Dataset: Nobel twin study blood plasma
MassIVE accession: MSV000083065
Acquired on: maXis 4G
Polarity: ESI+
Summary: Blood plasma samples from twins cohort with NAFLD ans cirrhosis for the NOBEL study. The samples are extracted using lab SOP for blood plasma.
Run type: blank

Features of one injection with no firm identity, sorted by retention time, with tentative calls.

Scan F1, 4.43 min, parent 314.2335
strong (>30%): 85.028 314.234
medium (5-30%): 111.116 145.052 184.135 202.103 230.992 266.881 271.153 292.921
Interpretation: By mass alone: 85.028 C4H5O2+. Candidate ion formulas, none certain: C17H32NO4+ 0.18.

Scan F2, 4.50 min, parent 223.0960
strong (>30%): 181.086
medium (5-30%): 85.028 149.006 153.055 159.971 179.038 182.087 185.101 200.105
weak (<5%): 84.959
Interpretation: The ion is C12H15O4+. A better scan would help confirm this.

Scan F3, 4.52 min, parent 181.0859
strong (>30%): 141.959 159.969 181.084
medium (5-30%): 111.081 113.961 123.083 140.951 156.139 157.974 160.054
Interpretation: The ion is C10H13O3+. A better scan would help confirm this. Some main peaks are unassigned, so the spectrum may be mixed.

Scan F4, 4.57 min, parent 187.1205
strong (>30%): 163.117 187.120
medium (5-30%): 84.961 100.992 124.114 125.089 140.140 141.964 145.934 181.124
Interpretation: The ion is C10H16N2Na+. This ion alone may not settle the call. Some main peaks are unassigned, so the spectrum may be mixed.

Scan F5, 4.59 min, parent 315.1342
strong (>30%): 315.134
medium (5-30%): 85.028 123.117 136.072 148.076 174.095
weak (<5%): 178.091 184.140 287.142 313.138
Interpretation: Best ion formula, uncertain: C17H19N2O4+.

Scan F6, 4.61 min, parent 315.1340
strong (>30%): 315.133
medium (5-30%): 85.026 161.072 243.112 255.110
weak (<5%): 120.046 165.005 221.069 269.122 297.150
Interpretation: Best ion formula, uncertain: C17H19N2O4+.

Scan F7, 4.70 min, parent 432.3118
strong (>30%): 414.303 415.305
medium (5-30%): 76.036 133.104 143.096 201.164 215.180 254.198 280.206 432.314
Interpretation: The ion is C26H42NO4+.

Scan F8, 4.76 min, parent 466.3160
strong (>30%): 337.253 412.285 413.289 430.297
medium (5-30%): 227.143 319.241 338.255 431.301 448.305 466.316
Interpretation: [M+H]+ of C26H43NO6: glycocholic acid, CC(CCC(=O)NCC(=O)O)C1CCC2C3C(O)CC4CC(O)CCC4(C)C3CC(O)C12C.

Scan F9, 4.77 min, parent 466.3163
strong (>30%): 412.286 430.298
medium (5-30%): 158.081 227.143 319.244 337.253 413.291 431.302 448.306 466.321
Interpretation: The ion is C26H44NO6+. A better scan would help confirm this.

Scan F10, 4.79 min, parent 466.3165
strong (>30%): 412.285 [C26H38NO3+ (loss of 3 H2O)] 413.288 [C23H41O6+ (loss of C3H3N)] 430.295 [C26H40NO4+ (loss of 2 H2O)]
medium (5-30%): 171.118 183.117 [C14H15+] 337.255 338.263 431.308 448.307 466.318 [C26H44NO6+ (precursor)]
Interpretation: Ion C26H44NO6+, likely [M+H]+ of C26H43NO6; structure open. Likely class: Steroids and steroid derivatives. Confidence 0.75.

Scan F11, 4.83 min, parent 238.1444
strong (>30%): 178.123 [C11H16NO+ (loss of C2H4O2)] 238.143 [C13H20NO3+ (precursor)]
weak (<5%): 105.069 120.025 136.053 137.102 148.075 [C9H10NO+ (loss of C4H10O2)] 175.082 179.127 218.993
Interpretation: Best ion formula, uncertain: C13H20NO3+. Confidence 0.61.

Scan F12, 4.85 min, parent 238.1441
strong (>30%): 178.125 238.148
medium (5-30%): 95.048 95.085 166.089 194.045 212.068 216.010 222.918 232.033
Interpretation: The ion is C13H20NO3+. A better scan would help confirm this. Some main peaks are unassigned, so the spectrum may be mixed.

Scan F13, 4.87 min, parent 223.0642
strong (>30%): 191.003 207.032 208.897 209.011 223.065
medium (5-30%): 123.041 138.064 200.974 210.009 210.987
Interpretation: Likely siloxane background ion. A better scan would help confirm this. Confidence 0.93.

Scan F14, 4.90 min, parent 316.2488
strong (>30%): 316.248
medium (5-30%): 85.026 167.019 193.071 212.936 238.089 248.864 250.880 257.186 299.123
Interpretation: The ion is C17H34NO4+. A better scan would help confirm this.

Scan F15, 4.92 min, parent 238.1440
strong (>30%): 178.123 [C11H16NO+ (loss of C2H4O2)] 238.144 [C13H20NO3+ (precursor)]
medium (5-30%): 136.114 148.077 179.127
weak (<5%): 109.065 [C7H9O+] 119.085 149.082 150.126 196.134
Interpretation: Ion C13H20NO3+, likely [M+H]+ of C13H19NO3; structure open. A better scan would help confirm this. Confidence 0.79.

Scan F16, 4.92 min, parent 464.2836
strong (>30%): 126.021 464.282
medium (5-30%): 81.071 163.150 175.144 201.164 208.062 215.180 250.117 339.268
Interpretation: The ion is C26H42NO4S+.

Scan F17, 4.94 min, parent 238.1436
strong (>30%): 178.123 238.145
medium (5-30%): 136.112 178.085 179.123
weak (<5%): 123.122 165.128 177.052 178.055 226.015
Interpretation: Mass differences fit C2H4O2 to 178.123. By mass alone: 136.112 C9H14N+. Candidate ion formulas, none certain: C13H20NO3+ 0.44.

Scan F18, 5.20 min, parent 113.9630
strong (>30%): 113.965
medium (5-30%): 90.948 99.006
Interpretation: Likely inorganic or metal-containing ion. A better scan would help confirm this. Confidence 0.74.

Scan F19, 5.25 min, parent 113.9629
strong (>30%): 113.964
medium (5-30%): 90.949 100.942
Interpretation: Likely inorganic or metal-containing ion. A better scan would help confirm this. Confidence 0.66.

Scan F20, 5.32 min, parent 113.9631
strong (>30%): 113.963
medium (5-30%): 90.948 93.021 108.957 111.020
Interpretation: Likely inorganic or metal-containing ion. A better scan would help confirm this. Confidence 0.78.

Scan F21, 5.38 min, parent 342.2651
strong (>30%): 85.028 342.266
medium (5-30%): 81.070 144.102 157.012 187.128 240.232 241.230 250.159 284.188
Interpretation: By mass alone: 144.102 C7H14NO2+, 85.028 C4H5O2+, 81.070 C6H9+. Candidate ion formulas, none certain: C19H36NO4+ 0.09.

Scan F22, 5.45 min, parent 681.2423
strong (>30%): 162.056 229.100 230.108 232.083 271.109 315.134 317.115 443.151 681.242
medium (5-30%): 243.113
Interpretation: No annotation.

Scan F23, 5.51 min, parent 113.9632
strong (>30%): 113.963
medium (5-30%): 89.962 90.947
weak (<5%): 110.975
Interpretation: Likely inorganic or metal-containing ion. A better scan would help confirm this. Confidence 0.76.

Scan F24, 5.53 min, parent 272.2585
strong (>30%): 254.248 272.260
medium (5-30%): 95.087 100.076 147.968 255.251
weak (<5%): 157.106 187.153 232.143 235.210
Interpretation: Mass differences fit H2O to 254.248. Candidate ion formulas, none certain: C16H34NO2+ 0.76. Top candidate: [M+H]+ of C16H33NO2. If C16H34NO2+: assigned ions: 254.248 C16H32NO+, 100.076 C5H10NO+.

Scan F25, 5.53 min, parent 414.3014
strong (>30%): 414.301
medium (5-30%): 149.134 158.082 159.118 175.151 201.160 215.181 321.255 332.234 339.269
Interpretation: The ion is C26H40NO3+.

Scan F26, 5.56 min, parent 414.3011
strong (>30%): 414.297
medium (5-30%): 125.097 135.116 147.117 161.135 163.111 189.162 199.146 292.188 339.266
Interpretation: Best ion formula, uncertain: C26H40NO3+.

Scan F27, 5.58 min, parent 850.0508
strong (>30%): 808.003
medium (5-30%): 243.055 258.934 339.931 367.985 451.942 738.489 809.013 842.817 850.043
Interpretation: Mass differences fit C3H6 to 808.003.

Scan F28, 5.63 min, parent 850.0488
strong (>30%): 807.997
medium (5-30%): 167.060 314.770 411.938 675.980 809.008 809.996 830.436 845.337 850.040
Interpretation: Mass differences fit C3H6 to 807.997.

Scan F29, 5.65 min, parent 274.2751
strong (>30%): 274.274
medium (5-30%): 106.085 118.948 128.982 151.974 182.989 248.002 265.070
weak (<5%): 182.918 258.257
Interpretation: Best ion formula, uncertain: C16H36NO2+. A better scan would help confirm this.

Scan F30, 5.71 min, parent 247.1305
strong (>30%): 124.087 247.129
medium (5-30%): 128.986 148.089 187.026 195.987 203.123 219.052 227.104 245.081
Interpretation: Best ion formula, uncertain: C13H20NaO3+. This ion alone may not settle the call.

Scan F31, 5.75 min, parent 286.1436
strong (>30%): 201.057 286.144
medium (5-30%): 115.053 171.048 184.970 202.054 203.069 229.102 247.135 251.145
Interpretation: The ion is C17H20NO3+.

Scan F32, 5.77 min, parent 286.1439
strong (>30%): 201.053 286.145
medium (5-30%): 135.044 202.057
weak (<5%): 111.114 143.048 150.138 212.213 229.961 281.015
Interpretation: The ion is C17H20NO3+.

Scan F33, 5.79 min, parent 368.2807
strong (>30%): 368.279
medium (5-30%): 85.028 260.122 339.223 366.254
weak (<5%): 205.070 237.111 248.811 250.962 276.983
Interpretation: The ion is C21H38NO4+. A better scan would help confirm this.

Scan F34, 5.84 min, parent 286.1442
strong (>30%): 201.054 [C12H9O3+ (loss of C5H11N)] 286.144 [C17H20NO3+ (precursor)]
medium (5-30%): 99.080 [C6H11O+] 115.054 [C9H7+] 135.043 [C8H7O2+] 136.049 143.048 [C10H7O+] 171.042 202.058 245.072
Interpretation: The ion is C17H20NO3+. A better scan would help confirm this. Confidence 0.98.
